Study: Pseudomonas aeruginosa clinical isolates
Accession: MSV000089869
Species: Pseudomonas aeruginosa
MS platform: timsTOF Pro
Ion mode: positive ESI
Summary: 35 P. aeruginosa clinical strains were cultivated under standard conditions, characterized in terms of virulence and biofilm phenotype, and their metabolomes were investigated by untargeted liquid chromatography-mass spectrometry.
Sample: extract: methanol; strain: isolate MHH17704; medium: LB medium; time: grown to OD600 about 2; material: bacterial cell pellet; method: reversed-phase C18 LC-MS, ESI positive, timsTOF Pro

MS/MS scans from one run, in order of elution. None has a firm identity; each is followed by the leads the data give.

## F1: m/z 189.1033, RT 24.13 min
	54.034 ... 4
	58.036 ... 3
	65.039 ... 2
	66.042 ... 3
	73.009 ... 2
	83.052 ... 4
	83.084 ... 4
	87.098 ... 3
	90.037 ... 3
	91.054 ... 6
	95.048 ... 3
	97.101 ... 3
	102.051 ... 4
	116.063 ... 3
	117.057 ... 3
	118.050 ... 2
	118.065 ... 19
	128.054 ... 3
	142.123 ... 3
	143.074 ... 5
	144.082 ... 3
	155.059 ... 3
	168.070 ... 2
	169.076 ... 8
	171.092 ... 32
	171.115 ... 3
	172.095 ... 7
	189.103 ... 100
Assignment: Small ions: 171.092 C11H11N2+, 118.065 C8H8N+, 97.101 C7H13+, 65.039 C5H5+, 54.034 C3H4N+.

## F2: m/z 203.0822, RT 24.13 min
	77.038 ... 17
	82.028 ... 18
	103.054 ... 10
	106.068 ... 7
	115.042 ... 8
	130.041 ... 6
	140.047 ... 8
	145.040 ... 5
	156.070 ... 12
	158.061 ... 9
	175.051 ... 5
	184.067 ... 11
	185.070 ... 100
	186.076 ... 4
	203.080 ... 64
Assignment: Small ions: 103.054 C8H7+. Tentative formulas, best first: C11H11N2O2+ (score 0.40, explains 22%). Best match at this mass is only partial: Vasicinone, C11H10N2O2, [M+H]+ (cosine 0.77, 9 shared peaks).

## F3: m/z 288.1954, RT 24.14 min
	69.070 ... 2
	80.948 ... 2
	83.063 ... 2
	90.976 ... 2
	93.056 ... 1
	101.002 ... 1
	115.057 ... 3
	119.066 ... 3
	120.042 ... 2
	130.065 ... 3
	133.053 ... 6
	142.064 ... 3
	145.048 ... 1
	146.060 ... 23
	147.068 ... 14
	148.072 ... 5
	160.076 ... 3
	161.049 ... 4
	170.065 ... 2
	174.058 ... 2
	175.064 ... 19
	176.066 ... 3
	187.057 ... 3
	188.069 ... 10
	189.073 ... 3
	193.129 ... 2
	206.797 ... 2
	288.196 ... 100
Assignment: Tentative composition C18H26NO2+. This spectrum alone may not be enough to confirm it.

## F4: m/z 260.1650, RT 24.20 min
	57.068 ... 1
	91.054 ... 1 = C7H7+
	93.058 ... 1
	102.047 ... 1
	104.050 ... 1 = C7H6N+
	106.039 ... 1
	109.104 ... 1
	118.066 ... 2 = C8H8N+
	130.065 ... 2 = C9H8N+
	132.083 ... 1
	133.052 ... 2 = C8H7NO+•
	136.923 ... 1
	142.063 ... 1
	146.060 ... 17 = C9H8NO+
	147.068 ... 13 = C9H9NO+•
	152.989 ... 1
	158.058 ... 1
	160.078 ... 1
	174.061 ... 1
	175.063 ... 10 = C10H9NO2+•
	176.069 ... 1
	181.044 ... 1
	188.071 ... 4 = C11H10NO2+
	189.072 ... 1
	214.159 ... 1 = C15H20N+
	260.165 ... 100 = C16H22NO2+ precursor
Assignment: Tentatively 2-heptyl-3-hydroxy-4(1H)-Quinolone, CCCCCCCc1nc2ccccc2c(O)c1O (C16H21NO2, [M+H]+). Class: Quinolines and derivatives.
Structure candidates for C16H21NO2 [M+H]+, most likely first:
- 2-heptyl-3-hydroxy-4(1H)-Quinolone, CCCCCCCc1nc2ccccc2c(O)c1O (69%)
- none of these (31%)

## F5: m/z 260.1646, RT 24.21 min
	104.049 ... 4 = C7H6N+
	117.057 ... 1
	118.067 ... 2
	119.072 ... 2
	128.048 ... 1
	130.063 ... 2
	136.923 ... 2
	142.065 ... 2 = C10H8N+
	146.061 ... 30 = C9H8NO+
	147.068 ... 13 = C9H9NO+•
	175.063 ... 16 = C10H9NO2+•
	176.067 ... 3
	188.071 ... 7 = C11H10NO2+
	200.109 ... 1
	260.165 ... 100 = C16H22NO2+ precursor
Assignment: Tentatively 2-heptyl-3-hydroxy-4(1H)-Quinolone, CCCCCCCc1nc2ccccc2c(O)c1O (C16H21NO2, [M+H]+). Class: Quinolines and derivatives.
Structure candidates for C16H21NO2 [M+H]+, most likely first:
- 2-heptyl-3-hydroxy-4(1H)-Quinolone, CCCCCCCc1nc2ccccc2c(O)c1O (70%)
- none of these (30%)

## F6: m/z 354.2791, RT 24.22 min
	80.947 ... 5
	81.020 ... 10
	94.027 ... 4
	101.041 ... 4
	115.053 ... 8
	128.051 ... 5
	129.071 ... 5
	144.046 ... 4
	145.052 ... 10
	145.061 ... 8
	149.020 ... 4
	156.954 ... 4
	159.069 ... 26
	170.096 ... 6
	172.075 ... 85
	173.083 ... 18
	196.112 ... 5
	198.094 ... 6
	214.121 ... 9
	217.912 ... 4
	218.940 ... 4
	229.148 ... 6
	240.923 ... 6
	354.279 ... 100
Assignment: Ion formula C24H36NO+; adduct and structure open. A better scan would help confirm this.

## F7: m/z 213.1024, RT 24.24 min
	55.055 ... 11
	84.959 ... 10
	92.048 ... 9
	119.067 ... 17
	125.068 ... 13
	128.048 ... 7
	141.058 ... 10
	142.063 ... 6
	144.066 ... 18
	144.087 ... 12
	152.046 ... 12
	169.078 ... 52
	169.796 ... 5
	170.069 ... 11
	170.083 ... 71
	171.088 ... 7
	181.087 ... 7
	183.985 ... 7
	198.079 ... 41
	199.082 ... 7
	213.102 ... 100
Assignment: Ion formula C13H13N2O+; adduct and structure open.

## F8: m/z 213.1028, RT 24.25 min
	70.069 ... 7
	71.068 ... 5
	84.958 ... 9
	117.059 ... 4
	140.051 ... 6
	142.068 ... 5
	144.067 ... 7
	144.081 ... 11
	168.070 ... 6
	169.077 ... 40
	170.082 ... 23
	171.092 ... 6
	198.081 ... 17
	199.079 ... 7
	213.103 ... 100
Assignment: Ion formula C13H13N2O+; adduct and structure open. A better scan would help confirm this.

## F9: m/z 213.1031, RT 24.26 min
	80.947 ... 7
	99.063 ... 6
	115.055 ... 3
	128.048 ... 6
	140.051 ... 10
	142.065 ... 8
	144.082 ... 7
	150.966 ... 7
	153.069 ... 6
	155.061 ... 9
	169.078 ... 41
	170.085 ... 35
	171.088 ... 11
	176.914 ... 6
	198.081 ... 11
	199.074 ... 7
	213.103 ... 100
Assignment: Ion formula C13H13N2O+; adduct and structure open. A better scan would help confirm this.

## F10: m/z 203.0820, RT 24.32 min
	77.039 ... 5 = C6H5+
	82.028 ... 6 = C4H4NO+
	84.960 ... 12
	90.035 ... 5 = C6H4N+
	104.049 ... 8 = C7H6N+
	105.049 ... 8
	117.057 ... 8
	120.047 ... 6
	140.051 ... 11
	167.060 ... 9 = C11H7N2+
	184.064 ... 7
	185.071 ... 100 = C11H9N2O+
	186.073 ... 17
	203.082 ... 17 = C11H11N2O2+ precursor
Assignment: Likely Vasicinone, O=c1c2ccccc2nc2n1CCC2O or a close isomer (C11H10N2O2, [M+H]+). Class: Diazanaphthalenes.
Structure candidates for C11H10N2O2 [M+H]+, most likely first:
- Vasicinone, O=c1c2ccccc2nc2n1CCC2O (43%)
- none of these (57%)

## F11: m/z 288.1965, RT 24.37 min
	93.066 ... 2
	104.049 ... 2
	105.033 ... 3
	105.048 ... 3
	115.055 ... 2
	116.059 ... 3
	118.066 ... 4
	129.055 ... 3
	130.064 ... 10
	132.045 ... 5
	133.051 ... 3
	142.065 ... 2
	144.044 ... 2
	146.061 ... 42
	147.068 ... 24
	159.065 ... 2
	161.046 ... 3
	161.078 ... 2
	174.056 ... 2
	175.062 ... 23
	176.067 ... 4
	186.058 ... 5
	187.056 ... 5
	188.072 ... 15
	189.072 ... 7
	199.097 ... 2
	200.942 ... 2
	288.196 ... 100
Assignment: Small ions: 142.065 C10H8N+, 118.066 C8H8N+, 115.055 C9H7+.

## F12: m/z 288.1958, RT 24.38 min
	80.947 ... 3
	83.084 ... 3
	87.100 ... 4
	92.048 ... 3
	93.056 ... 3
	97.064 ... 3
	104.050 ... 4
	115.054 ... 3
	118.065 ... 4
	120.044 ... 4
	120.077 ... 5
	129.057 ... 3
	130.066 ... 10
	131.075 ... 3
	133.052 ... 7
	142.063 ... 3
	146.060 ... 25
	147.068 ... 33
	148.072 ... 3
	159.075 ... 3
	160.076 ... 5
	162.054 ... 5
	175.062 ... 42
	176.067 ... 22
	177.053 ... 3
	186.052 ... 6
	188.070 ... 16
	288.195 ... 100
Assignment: Tentative composition C18H26NO2+. This spectrum alone may not be enough to confirm it.

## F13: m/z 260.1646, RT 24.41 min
	92.060 ... 1
	93.059 ... 1
	104.050 ... 3 = C7H6N+
	119.073 ... 2
	130.066 ... 3 = C9H8N+
	133.054 ... 1
	146.060 ... 24 = C9H8NO+
	147.069 ... 14 = C9H9NO+•
	174.056 ... 2 = C10H8NO2+ (*Cc1nc2ccccc2c(O)c1O)
	175.064 ... 11 = C10H9NO2+•
	176.067 ... 1
	188.071 ... 7 = C11H10NO2+ (*CCc1nc2ccccc2c(O)c1O)
	189.073 ... 1
	260.165 ... 100 = C16H22NO2+ precursor
Assignment: [M+H]+ of C16H21NO2, probably 2-heptyl-3-hydroxy-4(1H)-Quinolone, CCCCCCCc1nc2ccccc2c(O)c1O. Class: Quinolines and derivatives.
Structure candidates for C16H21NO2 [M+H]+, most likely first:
- 2-heptyl-3-hydroxy-4(1H)-Quinolone, CCCCCCCc1nc2ccccc2c(O)c1O (70%)
- none of these (30%)

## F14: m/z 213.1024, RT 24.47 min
	86.097 ... 8
	98.973 ... 9
	114.045 ... 10
	115.054 ... 11 = C9H7+
	118.070 ... 8
	130.068 ... 14
	142.069 ... 15
	144.067 ... 9
	155.059 ... 14
	169.077 ... 100 = C11H9N2+
	170.085 ... 38 = C11H10N2+•
	170.159 ... 9
	171.088 ... 15
	173.107 ... 8
	174.972 ... 9
	198.091 ... 5
	213.102 ... 99 = C13H13N2O+ precursor
Assignment: [M+H]+ of C13H12N2O; a weak lead is Harmine, COc1ccc2c(c1)[nH]c1c(C)nccc12 or something close to it.
Structure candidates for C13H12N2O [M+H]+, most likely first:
- Harmine, COc1ccc2c(c1)[nH]c1c(C)nccc12 (43%)
- 6-Methoxyharman, COc1ccc2[nH]c3c(C)nccc3c2c1 (5%)
- none of these (52%)

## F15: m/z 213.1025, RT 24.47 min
	70.064 ... 5
	84.047 ... 10
	93.059 ... 13
	102.045 ... 9
	115.056 ... 15
	117.057 ... 7 = C8H7N+•
	130.009 ... 6
	143.070 ... 10
	144.070 ... 7
	155.062 ... 10
	169.076 ... 38 = C11H9N2+
	170.083 ... 30 = C11H10N2+•
	170.919 ... 4
	170.957 ... 4
	198.080 ... 27 = C12H10N2O+•
	213.103 ... 100 = C13H13N2O+ precursor
Assignment: [M+H]+ of C13H12N2O; a weak lead is Harmine, COc1ccc2c(c1)[nH]c1c(C)nccc12 or something close to it. A better scan would help confirm this.
Structure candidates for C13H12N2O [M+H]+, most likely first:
- Harmine, COc1ccc2c(c1)[nH]c1c(C)nccc12 (39%)
- 6-Methoxyharman, COc1ccc2[nH]c3c(C)nccc3c2c1 (5%)
- none of these (56%)

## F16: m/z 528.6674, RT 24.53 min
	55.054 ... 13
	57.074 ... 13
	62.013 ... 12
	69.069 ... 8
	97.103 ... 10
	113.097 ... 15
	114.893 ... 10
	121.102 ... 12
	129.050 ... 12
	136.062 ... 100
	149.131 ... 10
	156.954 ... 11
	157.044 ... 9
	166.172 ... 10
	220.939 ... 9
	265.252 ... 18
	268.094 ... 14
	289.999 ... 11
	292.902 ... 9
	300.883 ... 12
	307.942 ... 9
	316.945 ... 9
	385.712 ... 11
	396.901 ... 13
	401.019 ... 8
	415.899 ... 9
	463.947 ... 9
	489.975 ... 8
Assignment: Small ions: 136.062 C5H6N5+, 55.054 C4H7+. Often a marker: 136.062 (protonated adenine); isomers are possible.

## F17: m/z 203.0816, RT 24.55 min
	82.028 ... 6
	90.034 ... 9 = C6H4N+
	100.936 ... 10
	100.990 ... 5
	105.032 ... 6
	113.039 ... 8 = C9H5+
	114.033 ... 8
	117.058 ... 5
	118.052 ... 15 = C7H6N2+•
	130.040 ... 17
	130.067 ... 10
	131.044 ... 8
	133.101 ... 8
	142.050 ... 10
	157.075 ... 11
	177.045 ... 11
	185.071 ... 100 = C11H9N2O+
	186.074 ... 11
	203.083 ... 43 = C11H11N2O2+ precursor
Assignment: [M+H]+ of C11H10N2O2, probably Vasicinone, O=c1c2ccccc2nc2n1CCC2O.
Structure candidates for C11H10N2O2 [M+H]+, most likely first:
- Vasicinone, O=c1c2ccccc2nc2n1CCC2O (84%)
- none of these (16%)

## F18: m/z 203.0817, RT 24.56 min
	56.964 ... 6
	58.953 ... 4
	77.037 ... 11
	82.029 ... 5 = C4H4NO+
	103.052 ... 5
	105.044 ... 5 = C6H5N2+
	117.056 ... 7
	130.041 ... 7
	130.065 ... 9 = C9H8N+
	131.063 ... 4
	140.049 ... 6 = C10H6N+
	158.120 ... 4
	167.062 ... 8
	184.062 ... 4
	185.071 ... 100 = C11H9N2O+
	186.075 ... 19
	203.082 ... 33 = C11H11N2O2+ precursor
Assignment: [M+H]+ of C11H10N2O2, probably Vasicinone, O=c1c2ccccc2nc2n1CCC2O. Class: Diazanaphthalenes. A better scan would help confirm this.
Structure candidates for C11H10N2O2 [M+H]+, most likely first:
- Vasicinone, O=c1c2ccccc2nc2n1CCC2O (81%)
- none of these (19%)

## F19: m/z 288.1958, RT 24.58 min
	70.064 ... 2
	78.046 ... 2
	80.948 ... 3
	84.079 ... 2
	90.980 ... 2
	102.045 ... 2
	110.073 ... 1
	115.057 ... 1
	118.062 ... 2
	119.075 ... 1
	130.063 ... 3
	132.083 ... 1
	142.940 ... 1
	146.061 ... 20 = C9H8NO+
	147.068 ... 8 = C9H9NO+•
	160.075 ... 3 = C10H10NO+
	162.048 ... 2
	175.063 ... 19 = C10H9NO2+•
	176.067 ... 2
	186.055 ... 4
	187.059 ... 3
	188.072 ... 14 = C11H10NO2+
	189.073 ... 4
	196.888 ... 2
	200.107 ... 2 = C13H14NO+
	209.045 ... 3
	228.949 ... 2
	288.197 ... 100 = C18H26NO2+ precursor
Assignment: Tentative composition C18H26NO2+. This spectrum alone may not be enough to confirm it.
